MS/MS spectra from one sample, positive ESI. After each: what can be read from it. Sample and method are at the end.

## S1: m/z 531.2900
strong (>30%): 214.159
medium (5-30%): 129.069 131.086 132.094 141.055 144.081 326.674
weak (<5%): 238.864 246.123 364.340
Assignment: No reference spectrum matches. Tentative formulas, best first: C25H43N2O10+ (72% of fragment height). By mass alone: 144.081 C10H10N+, 141.055 C7H9O3+, 131.086 C10H11+, 129.069 C10H9+. Retention 325 s.

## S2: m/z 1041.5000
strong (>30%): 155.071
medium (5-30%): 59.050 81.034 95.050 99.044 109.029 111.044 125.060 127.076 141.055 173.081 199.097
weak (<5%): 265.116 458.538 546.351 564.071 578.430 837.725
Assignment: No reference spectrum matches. No confident formula. By mass alone: 155.071 C8H11O3+, 141.055 C7H9O3+, 127.076 C7H11O2+, 125.060 C7H9O2+, 111.044 C6H7O2+, 109.029 C6H5O2+, 99.044 C5H7O2+, 95.050 C6H7O+, 81.034 C5H5O+. Retention 328 s.

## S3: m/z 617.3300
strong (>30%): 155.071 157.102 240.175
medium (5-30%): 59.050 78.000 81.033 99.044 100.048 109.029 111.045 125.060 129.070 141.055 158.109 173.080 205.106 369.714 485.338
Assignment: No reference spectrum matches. No confident formula. By mass alone: 157.102 C12H13+, 155.071 C8H11O3+, 141.055 C7H9O3+, 129.070 C10H9+, 125.060 C7H9O2+, 111.045 C6H7O2+, 109.029 C6H5O2+, 99.044 C5H7O2+, 81.033 C5H5O+, 59.050 C3H7O+. Retention 337 s.

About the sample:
Source: Homo sapiens
Acquired on: Q Exactive
Study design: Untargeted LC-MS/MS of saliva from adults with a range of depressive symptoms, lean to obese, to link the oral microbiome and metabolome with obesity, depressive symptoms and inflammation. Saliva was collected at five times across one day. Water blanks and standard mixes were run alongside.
Extract: 80% methanol
Time: waking
Material: saliva
Dataset: SEED - Saliva Dataset
Repository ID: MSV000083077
